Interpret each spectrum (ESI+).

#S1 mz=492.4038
(57.0709, 45) C4H9+;(59.0612, 47);(71.0862, 59) C5H11+;(85.1019, 201) C6H13+;(88.1127, 23);(102.1283, 1000);(103.1317, 36);(149.0236, 104) C8H5O3+
Identity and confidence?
Ion formula probably C30H54NO4+. Retention 473 s.

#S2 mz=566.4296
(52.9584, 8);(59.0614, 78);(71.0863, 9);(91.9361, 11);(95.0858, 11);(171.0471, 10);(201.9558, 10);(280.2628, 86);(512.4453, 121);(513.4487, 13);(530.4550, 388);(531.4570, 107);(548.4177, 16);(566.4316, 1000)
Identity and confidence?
Losses from the precursor: HCl to 530.4550. By mass alone: 59.0614 C2H7N2+. Retention 479 s.

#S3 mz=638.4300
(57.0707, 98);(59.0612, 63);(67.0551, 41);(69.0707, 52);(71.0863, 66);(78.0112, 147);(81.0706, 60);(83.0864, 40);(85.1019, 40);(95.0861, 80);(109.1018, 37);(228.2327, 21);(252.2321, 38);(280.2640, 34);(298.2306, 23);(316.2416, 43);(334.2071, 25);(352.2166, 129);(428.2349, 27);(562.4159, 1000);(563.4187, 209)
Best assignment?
By mass alone: 95.0861 C7H11+, 81.0706 C6H9+, 71.0863 C5H11+, 69.0707 C5H9+, 59.0612 C2H7N2+, 57.0707 C4H9+. Retention 479 s.

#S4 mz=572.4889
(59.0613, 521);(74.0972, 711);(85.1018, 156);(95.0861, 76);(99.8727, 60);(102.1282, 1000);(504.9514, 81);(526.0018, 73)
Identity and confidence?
By mass alone: 102.1282 C6H16N+, 95.0861 C7H11+, 85.1018 C6H13+, 74.0972 C4H12N+, 59.0613 C2H7N2+. Retention 469 s.

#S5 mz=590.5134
(57.0707, 320) C4H9+;(59.0613, 255);(60.0453, 521);(67.0550, 536) C5H7+;(69.0706, 260) C5H9+;(71.0862, 313) C5H11+;(81.0706, 721) C6H9+;(83.0863, 238) C6H11+;(95.0862, 819) C7H11+;(97.1021, 187) C7H13+;(109.1015, 365) C8H13+;(123.1170, 200) C9H15+;(279.2324, 332) C18H31O2+;(280.2632, 844) C18H34NO+;(281.2670, 359);(293.2476, 211) C19H33O2+;(316.2395, 607) C21H32O2+•;(317.2431, 333);(318.2378, 255);(334.2516, 1000) C21H34O3+•;(335.2552, 456);(336.2484, 313);(490.4641, 192) C32H60NO2+;(526.4397, 201) C35H58O3+•;(544.4514, 832) C35H60O4+•;(545.4522, 796);(546.4482, 479);(573.4877, 428) C37H65O4+ loss of NH3
What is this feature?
Ion formula probably C37H68NO4+. A better scan would help confirm this. Retention 478 s.

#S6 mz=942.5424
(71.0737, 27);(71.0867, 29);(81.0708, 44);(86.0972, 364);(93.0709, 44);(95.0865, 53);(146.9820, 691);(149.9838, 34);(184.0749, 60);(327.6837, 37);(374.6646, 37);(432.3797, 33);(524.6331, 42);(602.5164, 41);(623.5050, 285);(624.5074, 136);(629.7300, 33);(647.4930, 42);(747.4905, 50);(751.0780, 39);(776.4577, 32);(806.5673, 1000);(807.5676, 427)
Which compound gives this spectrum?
By mass alone: 95.0865 C7H11+, 86.0972 C5H12N+. Retention 478 s.

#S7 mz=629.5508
(55.0553, 25) C4H7+;(57.0707, 190) C4H9+;(59.0613, 68);(67.0551, 200) C5H7+;(69.0708, 99) C5H9+;(71.0864, 222) C5H11+;(79.0551, 141) C6H7+;(81.0706, 241) C6H9+;(83.0864, 34) C6H11+;(85.1020, 171) C6H13+;(91.0549, 111) C7H7+;(93.0704, 179) C7H9+;(95.0863, 223) C7H11+;(97.1021, 62) C7H13+;(102.1283, 250);(105.0705, 17) C8H9+;(107.0865, 77) C8H11+;(109.1015, 110) C8H13+;(117.0713, 16) C9H9+;(119.0862, 25) C9H11+;(121.1020, 70) C9H13+;(123.1176, 18) C9H15+;(163.1484, 25) C12H19+;(208.2512, 15);(227.0992, 14);(302.2734, 16);(536.7578, 16);(629.5515, 1000) precursor
What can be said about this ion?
Ion formula probably C41H73O4+. A better scan would help confirm this. Retention 471 s.

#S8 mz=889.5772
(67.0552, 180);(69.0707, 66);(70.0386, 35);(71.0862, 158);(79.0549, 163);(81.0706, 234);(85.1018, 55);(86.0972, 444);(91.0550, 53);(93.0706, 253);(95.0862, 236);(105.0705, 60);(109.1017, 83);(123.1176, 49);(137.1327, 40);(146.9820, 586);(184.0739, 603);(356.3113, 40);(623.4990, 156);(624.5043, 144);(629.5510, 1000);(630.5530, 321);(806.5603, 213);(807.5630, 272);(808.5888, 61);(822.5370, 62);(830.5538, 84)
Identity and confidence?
By mass alone: 109.1017 C8H13+, 105.0705 C8H9+, 95.0862 C7H11+, 93.0706 C7H9+, 91.0550 C7H7+, 86.0972 C5H12N+, 85.1018 C6H13+, 81.0706 C6H9+, 79.0549 C6H7+, 71.0862 C5H11+, 69.0707 C5H9+, 67.0552 C5H7+. Retention 476 s.

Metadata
Sample origin: Homo sapiens
Extract: chloroform/methanol (2:1)
Material: plasma
Dataset: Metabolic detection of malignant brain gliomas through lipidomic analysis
Keywords: Malignant brain gliomas, Lipidomics
